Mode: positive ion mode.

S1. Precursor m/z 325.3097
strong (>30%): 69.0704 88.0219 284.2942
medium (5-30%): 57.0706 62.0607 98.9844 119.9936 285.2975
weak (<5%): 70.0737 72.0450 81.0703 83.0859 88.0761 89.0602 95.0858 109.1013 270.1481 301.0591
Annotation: Likely formula C21H40O2 ([M+H]+, ion C21H41O2+). Much of the strong signal is not assigned to this ion. Eluted at 3727 s.

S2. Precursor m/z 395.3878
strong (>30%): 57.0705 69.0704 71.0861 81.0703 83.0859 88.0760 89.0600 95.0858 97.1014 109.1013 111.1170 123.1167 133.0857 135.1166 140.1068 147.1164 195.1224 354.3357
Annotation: Small ions: 140.1068 C8H14NO+, 135.1166 C10H15+, 133.0857 C6H13O3+, 123.1167 C9H15+, 111.1170 C8H15+, 109.1013 C8H13+, 97.1014 C7H13+, 95.0858 C7H11+, 89.0600 C4H9O2+, 88.0760 C4H10NO+, 83.0859 C6H11+, 81.0703 C6H9+, 71.0861 C5H11+, 69.0704 C5H9+. Eluted at 3728 s.

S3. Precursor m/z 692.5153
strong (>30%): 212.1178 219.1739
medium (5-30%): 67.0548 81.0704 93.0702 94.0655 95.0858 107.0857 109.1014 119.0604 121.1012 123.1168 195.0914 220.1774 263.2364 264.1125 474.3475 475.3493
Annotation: Small ions: 123.1168 C9H15+, 121.1012 C9H13+, 119.0604 C7H7N2+, 109.1014 C8H13+, 107.0857 C8H11+, 95.0858 C7H11+, 94.0655 C6H8N+, 93.0702 C7H9+, 81.0704 C6H9+, 67.0548 C5H7+. Eluted at 3728 s.

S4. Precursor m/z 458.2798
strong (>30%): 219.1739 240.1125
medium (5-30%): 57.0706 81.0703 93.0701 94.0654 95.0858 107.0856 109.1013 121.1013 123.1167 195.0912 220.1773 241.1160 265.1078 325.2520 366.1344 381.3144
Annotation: Small ions: 123.1167 C9H15+, 121.1013 C9H13+, 109.1013 C8H13+, 107.0856 C8H11+, 95.0858 C7H11+, 94.0654 C6H8N+, 93.0701 C7H9+, 81.0703 C6H9+. Eluted at 3732 s.

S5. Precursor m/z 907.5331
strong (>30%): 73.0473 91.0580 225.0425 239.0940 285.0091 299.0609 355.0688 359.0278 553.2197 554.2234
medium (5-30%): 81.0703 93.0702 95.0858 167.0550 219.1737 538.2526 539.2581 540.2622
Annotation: Tentatively Pheophytin-b, C=Cc1c(C)c2cc3nc(c4c5[nH]c(cc6nc(cc1[nH]2)C(C=O)=C6CC)c(C)c5C(=O)C4C(=O)OC)C(CCC(=O)OCC=C(C)CCCC(C)CCCC(C)CCCC(C)C)C3C or a related isomer (C55H72N4O6, [M+Na]+). This ion alone may not settle the call. Eluted at 3733 s.
Fragment ions: 540.2622 C34H35N3NaO2+; 539.2581 C38H35O3+; 239.0940 C15H13NO2+•; 219.1737 C15H23O+; 95.0858 C7H11+; 93.0702 C7H9+; 81.0703 C6H9+

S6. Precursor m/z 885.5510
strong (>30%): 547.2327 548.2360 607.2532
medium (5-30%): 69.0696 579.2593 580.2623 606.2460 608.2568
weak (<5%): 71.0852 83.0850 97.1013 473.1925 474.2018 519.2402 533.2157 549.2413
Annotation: Tentative composition C55H73N4O6+. Eluted at 3734 s.

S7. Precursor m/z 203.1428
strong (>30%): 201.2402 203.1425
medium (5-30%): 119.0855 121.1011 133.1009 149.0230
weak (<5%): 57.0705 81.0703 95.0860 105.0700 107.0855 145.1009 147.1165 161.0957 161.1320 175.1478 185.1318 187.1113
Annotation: Tentative composition C14H19O+. Eluted at 3735 s.

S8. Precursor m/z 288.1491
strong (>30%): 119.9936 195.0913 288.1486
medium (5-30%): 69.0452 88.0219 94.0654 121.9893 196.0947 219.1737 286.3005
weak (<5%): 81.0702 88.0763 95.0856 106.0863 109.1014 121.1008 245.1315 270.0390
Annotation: Tentatively Triphenylguanidine, c1ccc(N=C(Nc2ccccc2)Nc2ccccc2)cc1 or a related isomer (C19H17N3, [M+H]+). Eluted at 3735 s.

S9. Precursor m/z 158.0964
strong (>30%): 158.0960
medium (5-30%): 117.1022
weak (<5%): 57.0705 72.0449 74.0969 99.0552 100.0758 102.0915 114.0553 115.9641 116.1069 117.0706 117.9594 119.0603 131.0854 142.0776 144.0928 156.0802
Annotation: Tentative composition C11H12N+. This spectrum alone may not be enough to confirm it. Eluted at 3735 s.

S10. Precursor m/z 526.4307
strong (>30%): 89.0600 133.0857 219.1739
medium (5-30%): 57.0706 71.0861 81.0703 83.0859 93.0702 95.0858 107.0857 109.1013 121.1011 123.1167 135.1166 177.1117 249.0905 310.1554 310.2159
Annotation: Tentative composition C27H60NO8+. This spectrum alone may not be enough to confirm it. Eluted at 3736 s.
Fragment ions: 219.1739 C15H23O+; 135.1166 C10H15+; 123.1167 C9H15+; 121.1011 C9H13+; 109.1013 C8H13+; 107.0857 C8H11+; 95.0858 C7H11+; 93.0702 C7H9+; 83.0859 C6H11+; 81.0703 C6H9+; 71.0861 C5H11+; 57.0706 C4H9+
Structure candidates for C27H56O8 [M+NH4]+, most likely first: CCCCCCCCCCCCCOCCOCCOCCOCCOCCOCCOCCO (26%); CC(C)CCCCCCCCCCOCCOCCOCCOCCOCCOCCOCCO (6%); none of these (68%)

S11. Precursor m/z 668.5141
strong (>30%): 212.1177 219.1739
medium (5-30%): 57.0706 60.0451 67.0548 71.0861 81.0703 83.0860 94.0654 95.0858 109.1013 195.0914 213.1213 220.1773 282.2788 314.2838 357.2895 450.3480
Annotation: Small ions: 109.1013 C8H13+, 95.0858 C7H11+, 94.0654 C6H8N+, 83.0860 C6H11+, 81.0703 C6H9+, 67.0548 C5H7+. Eluted at 3736 s.

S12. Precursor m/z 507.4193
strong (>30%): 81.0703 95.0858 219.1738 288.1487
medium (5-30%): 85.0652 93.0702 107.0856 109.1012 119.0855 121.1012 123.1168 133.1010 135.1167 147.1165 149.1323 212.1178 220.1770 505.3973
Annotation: Small ions: 149.1323 C11H17+, 147.1165 C11H15+, 135.1167 C10H15+, 133.1010 C10H13+, 123.1168 C9H15+, 121.1012 C9H13+, 119.0855 C9H11+, 109.1012 C8H13+, 107.0856 C8H11+, 95.0858 C7H11+, 93.0702 C7H9+, 85.0652 C5H9O+, 81.0703 C6H9+. Eluted at 3737 s.

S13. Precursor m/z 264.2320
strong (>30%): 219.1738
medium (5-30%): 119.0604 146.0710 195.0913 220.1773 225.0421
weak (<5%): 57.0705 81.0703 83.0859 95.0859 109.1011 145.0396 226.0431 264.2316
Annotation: Tentative composition C17H30NO+. Class: Benzene and substituted derivatives. Eluted at 3737 s.
Fragment ions: 264.2316 precursor; 219.1738 C15H23O+ loss of C2H7N

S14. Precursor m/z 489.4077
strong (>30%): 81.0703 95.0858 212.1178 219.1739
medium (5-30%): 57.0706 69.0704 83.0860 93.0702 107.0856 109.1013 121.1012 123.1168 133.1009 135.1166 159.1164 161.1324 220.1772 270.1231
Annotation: Small ions: 161.1324 C12H17+, 135.1166 C10H15+, 133.1009 C10H13+, 123.1168 C9H15+, 121.1012 C9H13+, 109.1013 C8H13+, 107.0856 C8H11+, 95.0858 C7H11+, 93.0702 C7H9+, 83.0860 C6H11+, 81.0703 C6H9+, 69.0704 C5H9+. Eluted at 3738 s.

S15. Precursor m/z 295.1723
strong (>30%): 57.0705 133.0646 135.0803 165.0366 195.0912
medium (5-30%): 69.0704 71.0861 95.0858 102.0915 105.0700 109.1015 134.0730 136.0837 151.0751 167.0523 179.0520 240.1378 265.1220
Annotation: Small ions: 135.0803 C9H11O+, 133.0646 C9H9O+, 109.1015 C8H13+, 105.0700 C8H9+, 102.0915 C5H12NO+, 95.0858 C7H11+, 71.0861 C5H11+, 69.0704 C5H9+. Eluted at 3738 s.

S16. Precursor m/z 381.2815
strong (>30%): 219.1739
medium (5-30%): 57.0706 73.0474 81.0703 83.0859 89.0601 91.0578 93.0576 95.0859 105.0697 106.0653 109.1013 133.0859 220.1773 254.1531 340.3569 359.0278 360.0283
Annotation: Small ions: 133.0859 C6H13O3+, 109.1013 C8H13+, 106.0653 C7H8N+, 105.0697 C8H9+, 95.0859 C7H11+, 89.0601 C4H9O2+, 83.0859 C6H11+, 81.0703 C6H9+. Eluted at 3738 s.

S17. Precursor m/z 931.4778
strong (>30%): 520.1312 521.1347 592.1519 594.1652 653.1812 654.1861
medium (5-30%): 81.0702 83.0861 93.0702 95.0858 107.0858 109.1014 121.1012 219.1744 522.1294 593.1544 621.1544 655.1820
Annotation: Small ions: 121.1012 C9H13+, 109.1014 C8H13+, 107.0858 C8H11+, 95.0858 C7H11+, 93.0702 C7H9+, 83.0861 C6H11+, 81.0702 C6H9+. Eluted at 3739 s.

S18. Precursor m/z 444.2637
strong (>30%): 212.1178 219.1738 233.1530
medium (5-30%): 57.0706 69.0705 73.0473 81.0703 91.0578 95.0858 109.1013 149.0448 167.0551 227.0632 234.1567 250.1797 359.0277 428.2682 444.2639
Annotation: Small ions: 149.0448 C5H9O5+, 109.1013 C8H13+, 95.0858 C7H11+, 81.0703 C6H9+. Eluted at 3739 s.

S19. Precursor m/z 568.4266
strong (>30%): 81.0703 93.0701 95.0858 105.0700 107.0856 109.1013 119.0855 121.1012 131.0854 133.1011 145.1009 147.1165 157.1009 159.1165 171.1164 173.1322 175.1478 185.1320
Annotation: Small ions: 173.1322 C13H17+, 159.1165 C12H15+, 157.1009 C12H13+, 147.1165 C11H15+, 145.1009 C11H13+, 133.1011 C10H13+, 131.0854 C10H11+, 121.1012 C9H13+, 119.0855 C9H11+, 109.1013 C8H13+, 107.0856 C8H11+, 105.0700 C8H9+, 95.0858 C7H11+, 93.0701 C7H9+, 81.0703 C6H9+. Eluted at 3739 s.

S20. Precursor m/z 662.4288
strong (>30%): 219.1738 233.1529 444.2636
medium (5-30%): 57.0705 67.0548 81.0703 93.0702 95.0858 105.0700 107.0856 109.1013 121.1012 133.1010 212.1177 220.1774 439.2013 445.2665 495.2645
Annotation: Small ions: 133.1010 C10H13+, 121.1012 C9H13+, 109.1013 C8H13+, 107.0856 C8H11+, 105.0700 C8H9+, 95.0858 C7H11+, 93.0702 C7H9+, 81.0703 C6H9+, 67.0548 C5H7+. Eluted at 3740 s.

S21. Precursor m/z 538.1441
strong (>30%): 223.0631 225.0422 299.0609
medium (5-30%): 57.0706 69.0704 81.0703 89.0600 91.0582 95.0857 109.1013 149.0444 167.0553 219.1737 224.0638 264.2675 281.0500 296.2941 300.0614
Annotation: Small ions: 149.0444 C5H9O5+, 109.1013 C8H13+, 95.0857 C7H11+, 89.0600 C4H9O2+, 81.0703 C6H9+, 69.0704 C5H9+. Eluted at 3740 s.

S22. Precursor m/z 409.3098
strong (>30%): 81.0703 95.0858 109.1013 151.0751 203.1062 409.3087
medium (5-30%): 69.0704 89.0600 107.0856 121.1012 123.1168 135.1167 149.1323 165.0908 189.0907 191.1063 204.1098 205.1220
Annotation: Small ions: 149.1323 C11H17+, 135.1167 C10H15+, 123.1168 C9H15+, 121.1012 C9H13+, 109.1013 C8H13+, 107.0856 C8H11+, 95.0858 C7H11+, 89.0600 C4H9O2+, 81.0703 C6H9+, 69.0704 C5H9+. Eluted at 3740 s.

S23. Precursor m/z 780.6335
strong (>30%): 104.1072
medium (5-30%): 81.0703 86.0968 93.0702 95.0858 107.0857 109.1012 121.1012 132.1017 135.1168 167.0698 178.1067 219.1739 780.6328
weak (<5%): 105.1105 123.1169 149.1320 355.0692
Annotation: Tentative composition C46H86NO8+. Eluted at 3741 s.
Fragment ions: 780.6328 precursor; 219.1739 C15H23O+; 178.1067 C7H16NO4+; 167.0698 C9H11O3+; 135.1168 C10H15+; 132.1017 C6H14NO2+; 123.1169 C9H15+; 121.1012 C9H13+; 109.1012 C8H13+; 107.0857 C8H11+; 104.1072 C5H14NO+; 95.0858 C7H11+; 93.0702 C7H9+; 86.0968 C5H12N+; 81.0703 C6H9+

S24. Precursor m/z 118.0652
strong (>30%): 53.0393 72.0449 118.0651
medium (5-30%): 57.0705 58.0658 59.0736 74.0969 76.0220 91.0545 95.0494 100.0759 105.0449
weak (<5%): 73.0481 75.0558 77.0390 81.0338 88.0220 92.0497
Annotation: Composition C8H8N+; not identified further. Eluted at 3741 s.

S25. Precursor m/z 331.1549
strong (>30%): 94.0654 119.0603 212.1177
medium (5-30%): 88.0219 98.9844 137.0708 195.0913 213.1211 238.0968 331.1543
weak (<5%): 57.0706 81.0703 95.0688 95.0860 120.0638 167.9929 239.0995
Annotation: Tentative composition C20H19N4O+. Eluted at 3741 s.
Fragment ions: 331.1543 precursor; 238.0968 C14H12N3O+ loss of C6H7N; 212.1177 C13H14N3+ loss of C7H5NO; 195.0913 C13H11N2+ loss of C7H8N2O; 137.0708 C7H9N2O+ loss of C13H10N2; 119.0603 C7H7N2+; 94.0654 C6H8N+
Structure candidates for C20H18N4O [M+H]+, most likely first: 1-(N,N'-diphenylcarbamimidoyl)-3-phenylurea, O=C(NC(=Nc1ccccc1)Nc1ccccc1)Nc1ccccc1 (34%); none of these (66%)

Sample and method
Source: Nelumbo nucifera
MS platform: Q Exactive
Study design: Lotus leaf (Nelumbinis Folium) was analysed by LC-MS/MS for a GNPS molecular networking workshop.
Run details: material: leaf; method: Q Exactive
Project: Workshop molecular network
Accession: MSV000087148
